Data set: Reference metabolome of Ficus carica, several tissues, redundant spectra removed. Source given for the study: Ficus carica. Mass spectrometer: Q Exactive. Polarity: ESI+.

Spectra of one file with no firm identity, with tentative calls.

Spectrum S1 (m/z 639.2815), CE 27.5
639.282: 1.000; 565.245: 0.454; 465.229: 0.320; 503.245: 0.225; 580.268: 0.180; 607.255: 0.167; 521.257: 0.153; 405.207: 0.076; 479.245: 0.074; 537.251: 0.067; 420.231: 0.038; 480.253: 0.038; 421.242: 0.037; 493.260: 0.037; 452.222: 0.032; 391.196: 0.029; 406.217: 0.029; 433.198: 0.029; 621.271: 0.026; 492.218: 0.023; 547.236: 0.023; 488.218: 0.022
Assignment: Ion formula probably C36H39N4O7+.
Peak assignments: 406.217 = C29H28NO+; 433.198 = C22H29N2O7+; 452.222 = C30H30NO3+; 488.218 = C28H30N3O5+; 492.218 = C32H30NO4+; 521.257 = C32H33N4O3+; 537.251 = C32H33N4O4+; 547.236 = C33H31N4O4+ loss of C3H8O3; 565.245 = C33H33N4O5+ loss of C3H6O2; 580.268 = C34H36N4O5+•; 607.255 = C35H35N4O6+ loss of CH4O; 621.271 = C36H37N4O6+ loss of H2O; 639.282 = C36H39N4O7+ (precursor)

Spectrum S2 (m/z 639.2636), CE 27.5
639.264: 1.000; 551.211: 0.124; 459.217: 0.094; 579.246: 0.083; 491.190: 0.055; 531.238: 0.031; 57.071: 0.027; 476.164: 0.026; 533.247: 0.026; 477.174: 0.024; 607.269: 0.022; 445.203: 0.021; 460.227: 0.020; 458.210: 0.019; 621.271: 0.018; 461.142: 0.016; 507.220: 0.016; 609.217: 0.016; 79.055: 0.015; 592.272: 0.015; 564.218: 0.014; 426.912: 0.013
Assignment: Small ions: 79.055 C6H7+.

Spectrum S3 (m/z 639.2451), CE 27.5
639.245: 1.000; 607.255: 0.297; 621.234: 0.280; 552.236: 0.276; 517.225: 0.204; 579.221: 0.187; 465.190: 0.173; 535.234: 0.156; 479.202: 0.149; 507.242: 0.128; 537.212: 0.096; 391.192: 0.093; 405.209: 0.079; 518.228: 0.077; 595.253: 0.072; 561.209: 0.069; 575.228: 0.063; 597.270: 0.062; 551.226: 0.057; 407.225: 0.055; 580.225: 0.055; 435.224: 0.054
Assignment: C35H35N4O8+; most likely C35H34N4O8 as [M+H]+. No structure assigned. Class: Tetrapyrroles and derivatives.
Peak assignments: 465.190 = C25H27N3O6+•; 479.202 = C33H25N3O+•; 507.242 = C33H33NO4+•; 537.212 = C28H31N3O8+•; 575.228 = C31H33N3O8+•; 621.234 = C35H33N4O7+ loss of H2O; 639.245 = C35H35N4O8+ (precursor)

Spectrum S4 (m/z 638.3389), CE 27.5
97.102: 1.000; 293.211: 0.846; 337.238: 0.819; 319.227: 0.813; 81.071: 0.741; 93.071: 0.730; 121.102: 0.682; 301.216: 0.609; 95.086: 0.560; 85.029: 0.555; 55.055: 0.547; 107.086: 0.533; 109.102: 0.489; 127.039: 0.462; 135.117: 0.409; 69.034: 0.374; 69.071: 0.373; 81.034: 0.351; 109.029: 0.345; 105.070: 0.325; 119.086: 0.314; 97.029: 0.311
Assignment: Tentative formulas, best first: C29H52NO14+ 0.66. Under C29H52NO14+: peaks explained: 337.238 C20H33O4+, 319.227 C20H31O3+, 301.216 C20H29O2+, 293.211 C18H29O3+, 135.117 C10H15+, 127.039 C6H7O3+, 121.102 C9H13+, 119.086 C9H11+, 109.102 C8H13+, 109.029 C6H5O2+, 107.086 C8H11+, 105.070 C8H9+, 97.102 C7H13+, 97.029 C5H5O2+, 95.086 C7H11+, 93.071 C7H9+, 85.029 C4H5O2+, 81.071 C6H9+, 81.034 C5H5O+, 69.071 C5H9+, 69.034 C4H5O+, 55.055 C4H7+.

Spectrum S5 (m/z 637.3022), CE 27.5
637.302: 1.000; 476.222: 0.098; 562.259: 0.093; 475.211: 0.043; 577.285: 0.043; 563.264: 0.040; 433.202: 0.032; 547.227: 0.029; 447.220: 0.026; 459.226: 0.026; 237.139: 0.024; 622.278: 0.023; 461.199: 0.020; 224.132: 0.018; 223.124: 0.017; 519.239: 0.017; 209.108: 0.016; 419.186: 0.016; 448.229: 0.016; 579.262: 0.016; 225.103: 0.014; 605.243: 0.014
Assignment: C37H41N4O6+; most likely C37H40N4O6 as [M+H]+. No structure assigned. Class: Tetrapyrroles and derivatives.
Peak assignments: 209.108 = C14H13N2+; 223.124 = C15H15N2+; 224.132 = C15H16N2+•; 225.103 = C14H13N2O+; 237.139 = C16H17N2+; 447.220 = C29H27N4O+; 448.229 = C31H30NO2+; 459.226 = C23H31N4O6+; 461.199 = C29H25N4O2+; 519.239 = C32H31N4O3+; 547.227 = C37H29N3O2+•; 562.259 = C36H36NO5+ loss of CH5N3O; 579.262 = C34H35N4O5+ loss of C3H6O; 622.278 = C36H38N4O6+•; 637.302 = C37H41N4O6+ (precursor)

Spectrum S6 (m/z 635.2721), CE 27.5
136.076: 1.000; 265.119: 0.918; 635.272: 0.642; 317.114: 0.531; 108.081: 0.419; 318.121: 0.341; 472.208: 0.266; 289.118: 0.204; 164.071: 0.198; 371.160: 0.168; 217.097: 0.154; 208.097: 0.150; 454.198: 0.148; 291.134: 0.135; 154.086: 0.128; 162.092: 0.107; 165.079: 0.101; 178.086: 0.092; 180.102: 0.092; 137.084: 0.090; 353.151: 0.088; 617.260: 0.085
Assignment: Ion formula probably C33H39N4O9+.
Peak assignments: 108.081 = C7H10N+; 136.076 = C8H10NO+; 154.086 = C8H12NO2+; 162.092 = C10H12NO+; 164.071 = C9H10NO2+; 165.079 = C9H11NO2+•; 178.086 = C10H12NO2+; 180.102 = C10H14NO2+; 208.097 = C11H14NO3+; 217.097 = C12H13N2O2+; 265.119 = C13H17N2O4+; 289.118 = C15H17N2O4+; 291.134 = C15H19N2O4+; 317.114 = C16H17N2O5+; 318.121 = C16H18N2O5+•; 353.151 = C20H21N2O4+; 371.160 = C20H23N2O5+; 454.198 = C24H28N3O6+; 472.208 = C24H30N3O7+; 617.260 = C33H37N4O8+ loss of H2O; 635.272 = C33H39N4O9+ (precursor)

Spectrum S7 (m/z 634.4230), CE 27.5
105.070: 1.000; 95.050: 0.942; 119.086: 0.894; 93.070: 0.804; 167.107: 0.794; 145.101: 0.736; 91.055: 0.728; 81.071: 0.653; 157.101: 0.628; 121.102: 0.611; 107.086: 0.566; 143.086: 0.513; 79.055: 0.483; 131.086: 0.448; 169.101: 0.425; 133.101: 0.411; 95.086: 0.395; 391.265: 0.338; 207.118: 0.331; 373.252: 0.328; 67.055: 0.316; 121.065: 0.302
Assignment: Small ions: 169.101 C13H13+, 157.101 C12H13+, 145.101 C11H13+, 143.086 C11H11+, 133.101 C10H13+, 131.086 C10H11+, 121.102 C9H13+, 121.065 C8H9O+, 119.086 C9H11+, 107.086 C8H11+, 105.070 C8H9+, 95.086 C7H11+, 95.050 C6H7O+, 93.070 C7H9+, 91.055 C7H7+. Tentative formulas, best first: C36H61NO6P+ 0.35.

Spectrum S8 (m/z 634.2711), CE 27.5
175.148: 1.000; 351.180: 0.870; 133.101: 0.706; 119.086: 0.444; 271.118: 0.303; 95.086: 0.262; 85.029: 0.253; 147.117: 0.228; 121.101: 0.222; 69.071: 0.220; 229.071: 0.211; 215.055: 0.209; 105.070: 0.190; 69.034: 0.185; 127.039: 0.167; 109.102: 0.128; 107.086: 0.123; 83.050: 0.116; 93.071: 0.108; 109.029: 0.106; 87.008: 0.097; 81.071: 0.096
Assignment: C28H44NO15+; most likely C28H40O15 as [M+NH4]+. No structure assigned.
Peak assignments: 69.034 = C4H5O+; 69.071 = C5H9+; 81.071 = C6H9+; 83.050 = C5H7O+; 85.029 = C4H5O2+; 87.008 = C3H3O3+; 93.071 = C7H9+; 95.086 = C7H11+; 105.070 = C8H9+; 107.086 = C8H11+; 109.029 = C6H5O2+; 109.102 = C8H13+; 119.086 = C9H11+; 121.101 = C9H13+; 127.039 = C6H7O3+; 133.101 = C10H13+; 147.117 = C11H15+; 175.148 = C13H19+; 215.055 = C9H11O6+; 229.071 = C10H13O6+; 271.118 = C13H19O6+; 351.180 = C19H27O6+

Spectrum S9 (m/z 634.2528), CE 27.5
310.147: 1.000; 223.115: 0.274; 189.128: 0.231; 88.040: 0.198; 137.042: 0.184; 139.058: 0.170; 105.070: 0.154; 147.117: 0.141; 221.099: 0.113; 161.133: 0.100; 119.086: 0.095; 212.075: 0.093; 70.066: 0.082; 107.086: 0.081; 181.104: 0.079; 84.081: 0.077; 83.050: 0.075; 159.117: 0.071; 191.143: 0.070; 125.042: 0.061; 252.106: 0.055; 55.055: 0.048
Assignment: Precursor loses C12H20O10 to 310.147. Small ions: 161.133 C12H17+, 159.117 C12H15+, 147.117 C11H15+, 119.086 C9H11+, 107.086 C8H11+, 105.070 C8H9+, 88.040 C3H6NO2+, 84.081 C5H10N+.

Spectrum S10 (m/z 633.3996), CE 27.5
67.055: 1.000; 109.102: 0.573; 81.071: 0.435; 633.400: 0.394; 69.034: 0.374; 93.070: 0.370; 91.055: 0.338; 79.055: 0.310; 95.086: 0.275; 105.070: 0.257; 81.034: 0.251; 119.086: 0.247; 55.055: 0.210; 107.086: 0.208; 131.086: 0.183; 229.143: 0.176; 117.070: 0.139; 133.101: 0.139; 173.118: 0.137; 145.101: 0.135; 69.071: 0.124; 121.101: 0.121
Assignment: Small ions: 173.118 C9H17O3+, 145.101 C11H13+, 133.101 C10H13+, 131.086 C10H11+, 121.101 C9H13+, 119.086 C9H11+, 117.070 C9H9+, 109.102 C8H13+, 107.086 C8H11+, 105.070 C8H9+, 95.086 C7H11+, 93.070 C7H9+, 91.055 C7H7+.

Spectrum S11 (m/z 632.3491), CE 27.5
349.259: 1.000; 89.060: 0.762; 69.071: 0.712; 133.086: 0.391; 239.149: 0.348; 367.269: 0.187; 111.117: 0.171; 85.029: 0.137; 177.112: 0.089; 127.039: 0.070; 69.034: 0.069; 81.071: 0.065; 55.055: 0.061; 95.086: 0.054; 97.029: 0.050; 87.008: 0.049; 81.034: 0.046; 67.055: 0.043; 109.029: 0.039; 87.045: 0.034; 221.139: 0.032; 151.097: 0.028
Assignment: Small ions: 133.086 C6H13O3+, 127.039 C6H7O3+, 111.117 C8H15+, 95.086 C7H11+, 89.060 C4H9O2+, 85.029 C4H5O2+, 81.071 C6H9+.

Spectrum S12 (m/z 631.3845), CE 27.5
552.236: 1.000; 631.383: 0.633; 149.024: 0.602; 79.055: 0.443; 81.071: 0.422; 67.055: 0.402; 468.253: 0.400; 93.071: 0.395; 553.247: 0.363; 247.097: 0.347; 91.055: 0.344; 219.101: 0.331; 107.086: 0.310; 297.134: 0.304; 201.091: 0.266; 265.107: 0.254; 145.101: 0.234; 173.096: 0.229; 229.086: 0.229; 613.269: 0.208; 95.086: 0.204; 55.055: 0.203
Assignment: Ion formula probably C36H55O9+.
Peak assignments: 55.055 = C4H7+; 67.055 = C5H7+; 79.055 = C6H7+; 81.071 = C6H9+; 91.055 = C7H7+; 93.071 = C7H9+; 95.086 = C7H11+; 107.086 = C8H11+; 145.101 = C11H13+; 149.024 = C8H5O3+; 173.096 = C12H13O+; 201.091 = C13H13O2+; 219.101 = C13H15O3+; 229.086 = C14H13O3+; 247.097 = C14H15O4+; 265.107 = C14H17O5+; 297.134 = C15H21O6+; 468.253 = C28H36O6+•; 631.383 = C36H55O9+ (precursor)

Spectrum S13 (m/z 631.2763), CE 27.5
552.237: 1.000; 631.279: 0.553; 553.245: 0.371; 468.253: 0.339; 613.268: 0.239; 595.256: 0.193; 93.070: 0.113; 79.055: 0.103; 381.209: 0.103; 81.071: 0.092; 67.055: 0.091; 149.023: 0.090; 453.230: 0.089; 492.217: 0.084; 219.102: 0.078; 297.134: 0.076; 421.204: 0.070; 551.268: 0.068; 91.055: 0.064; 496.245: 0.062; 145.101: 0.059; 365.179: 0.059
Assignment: Precursor loses H2O to 613.268, 2 H2O to 595.256. Small ions: 145.101 C11H13+, 93.070 C7H9+, 91.055 C7H7+, 81.071 C6H9+. Tentative formulas, best first: C34H39N4O8+ 0.29.

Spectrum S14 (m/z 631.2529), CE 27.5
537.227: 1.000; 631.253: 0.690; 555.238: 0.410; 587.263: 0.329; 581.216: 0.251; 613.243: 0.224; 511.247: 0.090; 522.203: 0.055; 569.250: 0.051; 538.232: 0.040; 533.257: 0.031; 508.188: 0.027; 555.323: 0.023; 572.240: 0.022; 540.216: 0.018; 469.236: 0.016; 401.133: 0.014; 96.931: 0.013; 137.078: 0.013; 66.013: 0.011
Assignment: Precursor loses H2O to 613.243, CO2 to 587.263. Tentative formulas, best first: C35H36N4NaO6+ 0.25; C28H43N2O12S+ 0.15.

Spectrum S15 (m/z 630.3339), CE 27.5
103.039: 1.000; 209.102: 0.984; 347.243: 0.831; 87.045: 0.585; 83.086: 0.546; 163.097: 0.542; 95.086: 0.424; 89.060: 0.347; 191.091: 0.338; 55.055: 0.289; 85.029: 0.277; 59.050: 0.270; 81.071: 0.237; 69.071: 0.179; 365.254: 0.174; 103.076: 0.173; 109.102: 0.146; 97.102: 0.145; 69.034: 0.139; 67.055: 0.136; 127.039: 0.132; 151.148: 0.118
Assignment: Tentative formulas, best first: C27H52NO15+ 0.75. Under C27H52NO15+: fragments: 365.254 C18H37O7+, 347.243 C18H35O6+, 209.102 C8H17O6+, 191.091 C8H15O5+, 163.097 C7H15O4+, 151.148 C11H19+, 127.039 C6H7O3+, 109.102 C8H13+, 103.076 C5H11O2+, 103.039 C4H7O3+, 97.102 C7H13+, 95.086 C7H11+, 89.060 C4H9O2+, 87.045 C4H7O2+, 85.029 C4H5O2+, 83.086 C6H11+, 81.071 C6H9+, 69.071 C5H9+, 69.034 C4H5O+, 67.055 C5H7+, 59.050 C3H7O+, 55.055 C4H7+.

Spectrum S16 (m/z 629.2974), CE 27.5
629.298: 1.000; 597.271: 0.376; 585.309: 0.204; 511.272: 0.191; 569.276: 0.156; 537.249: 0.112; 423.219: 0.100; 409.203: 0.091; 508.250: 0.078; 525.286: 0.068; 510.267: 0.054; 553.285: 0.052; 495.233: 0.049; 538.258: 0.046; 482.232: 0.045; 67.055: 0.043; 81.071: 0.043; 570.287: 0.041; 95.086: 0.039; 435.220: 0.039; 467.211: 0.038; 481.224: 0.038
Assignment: Ion formula probably C35H41N4O7+.
Structure candidates for C35H40N4O7 [M+H]+, most likely first: COC(=O)CCC1c2nc(cc3[nH]c(cc4nc(cc5[nH]c(c2C(=O)C(=O)OC)c(C(=O)OC)c5C)C(C)C4C)c(C)c3C)C1C, p=15%; other, p=85%
Peak assignments: 67.055 = C5H7+; 81.071 = C6H9+; 95.086 = C7H11+; 409.203 = C26H25N4O+; 423.219 = C27H27N4O+; 435.220 = C30H29NO2+•; 467.211 = C30H29NO4+•; 508.250 = C33H34NO4+; 510.267 = C33H36NO4+; 511.272 = C31H35N4O3+; 537.249 = C32H33N4O4+ loss of C3H8O3; 569.276 = C33H37N4O5+ loss of C2H4O2; 585.309 = C34H41N4O5+ loss of CO2; 597.271 = C34H37N4O6+ loss of CH4O; 629.298 = C35H41N4O7+ (precursor)

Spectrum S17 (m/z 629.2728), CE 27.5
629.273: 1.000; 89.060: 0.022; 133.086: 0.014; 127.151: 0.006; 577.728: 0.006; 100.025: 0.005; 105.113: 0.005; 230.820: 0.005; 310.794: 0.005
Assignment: Small ions: 133.086 C6H13O3+, 89.060 C4H9O2+.

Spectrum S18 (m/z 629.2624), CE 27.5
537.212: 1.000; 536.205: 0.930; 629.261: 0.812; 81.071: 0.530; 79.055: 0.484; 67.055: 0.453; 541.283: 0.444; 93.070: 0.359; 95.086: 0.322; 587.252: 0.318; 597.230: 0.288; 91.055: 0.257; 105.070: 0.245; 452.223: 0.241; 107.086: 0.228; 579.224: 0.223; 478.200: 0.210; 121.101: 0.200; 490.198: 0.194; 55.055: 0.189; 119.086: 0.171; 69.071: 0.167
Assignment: Precursor loses C2H2O to 587.252. Small ions: 121.101 C9H13+, 119.086 C9H11+, 105.070 C8H9+, 95.086 C7H11+, 93.070 C7H9+, 91.055 C7H7+, 79.055 C6H7+, 69.071 C5H9+.

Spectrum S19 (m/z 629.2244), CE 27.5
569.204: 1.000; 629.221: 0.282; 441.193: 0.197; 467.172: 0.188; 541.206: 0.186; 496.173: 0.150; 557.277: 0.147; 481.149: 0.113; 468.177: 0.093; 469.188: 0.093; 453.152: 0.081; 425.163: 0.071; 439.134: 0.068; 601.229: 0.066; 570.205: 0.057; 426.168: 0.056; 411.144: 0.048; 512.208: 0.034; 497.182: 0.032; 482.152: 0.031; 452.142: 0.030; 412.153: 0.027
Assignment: Ion formula probably C33H33N4O9+.
Peak assignments: 411.144 = C23H23O7+; 426.168 = C22H24N3O6+; 439.134 = C31H19O3+; 441.193 = C26H25N4O3+; 467.172 = C27H23N4O4+; 481.149 = C26H25O9+; 496.173 = C25H26N3O8+; 569.204 = C31H29N4O7+ loss of C2H4O2; 601.229 = C32H33N4O8+ loss of CO; 629.221 = C33H33N4O9+ (precursor)

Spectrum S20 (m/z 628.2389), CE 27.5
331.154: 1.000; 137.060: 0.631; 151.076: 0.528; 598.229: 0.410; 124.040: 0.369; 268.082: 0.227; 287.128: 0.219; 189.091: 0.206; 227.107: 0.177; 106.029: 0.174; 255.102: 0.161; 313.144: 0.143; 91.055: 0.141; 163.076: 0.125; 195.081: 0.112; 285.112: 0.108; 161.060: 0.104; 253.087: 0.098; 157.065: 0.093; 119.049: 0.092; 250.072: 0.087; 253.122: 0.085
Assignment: Precursor loses CH2O to 598.229. Tentative formulas, best first: C32H38NO12+ 0.83. Under C32H38NO12+: fragments: 598.229 C31H36NO11+, 331.154 C19H23O5+, 313.144 C19H21O4+, 287.128 C17H19O4+, 285.112 C17H17O4+, 268.082 C12H14NO6+, 255.102 C16H15O3+, 253.122 C17H17O2+, 253.087 C16H13O3+, 250.072 C12H12NO5+, 227.107 C15H15O2+, 195.081 C14H11O+, 189.091 C12H13O2+, 163.076 C10H11O2+, 161.060 C10H9O2+, 157.065 C11H9O+, 151.076 C9H11O2+, 137.060 C8H9O2+, 124.040 C6H6NO2+, 119.049 C8H7O+, 106.029 C6H4NO+, 91.055 C7H7+.

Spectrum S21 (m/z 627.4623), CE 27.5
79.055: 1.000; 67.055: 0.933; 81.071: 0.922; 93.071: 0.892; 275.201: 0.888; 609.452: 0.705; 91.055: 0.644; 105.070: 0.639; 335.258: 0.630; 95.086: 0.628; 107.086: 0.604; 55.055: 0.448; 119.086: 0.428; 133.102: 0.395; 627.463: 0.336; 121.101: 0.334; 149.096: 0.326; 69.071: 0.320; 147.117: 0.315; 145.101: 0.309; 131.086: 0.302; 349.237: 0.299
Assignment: Ion formula probably C39H63O6+.
Peak assignments: 55.055 = C4H7+; 67.055 = C5H7+; 69.071 = C5H9+; 79.055 = C6H7+; 81.071 = C6H9+; 91.055 = C7H7+; 93.071 = C7H9+; 95.086 = C7H11+; 105.070 = C8H9+; 107.086 = C8H11+; 119.086 = C9H11+; 121.101 = C9H13+; 131.086 = C10H11+; 133.102 = C10H13+; 145.101 = C11H13+; 147.117 = C11H15+; 149.096 = C10H13O+; 275.201 = C18H27O2+; 335.258 = C21H35O3+; 349.237 = C21H33O4+; 609.452 = C39H61O5+ loss of H2O; 627.463 = C39H63O6+ (precursor)

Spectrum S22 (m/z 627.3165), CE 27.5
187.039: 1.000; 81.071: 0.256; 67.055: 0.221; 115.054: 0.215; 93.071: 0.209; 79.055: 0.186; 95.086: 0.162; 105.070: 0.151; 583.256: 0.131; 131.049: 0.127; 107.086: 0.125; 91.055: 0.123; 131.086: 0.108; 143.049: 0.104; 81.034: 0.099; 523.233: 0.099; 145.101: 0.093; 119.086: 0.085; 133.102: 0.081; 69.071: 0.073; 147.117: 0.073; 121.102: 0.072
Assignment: Ion formula probably C35H47O10+.
Peak assignments: 67.055 = C5H7+; 69.071 = C5H9+; 79.055 = C6H7+; 81.034 = C5H5O+; 81.071 = C6H9+; 91.055 = C7H7+; 93.071 = C7H9+; 95.086 = C7H11+; 105.070 = C8H9+; 107.086 = C8H11+; 115.054 = C9H7+; 119.086 = C9H11+; 121.102 = C9H13+; 131.049 = C9H7O+; 131.086 = C10H11+; 133.102 = C10H13+; 143.049 = C10H7O+; 145.101 = C11H13+; 147.117 = C11H15+; 187.039 = C11H7O3+; 523.233 = C30H35O8+; 583.256 = C32H39O10+ loss of C3H8
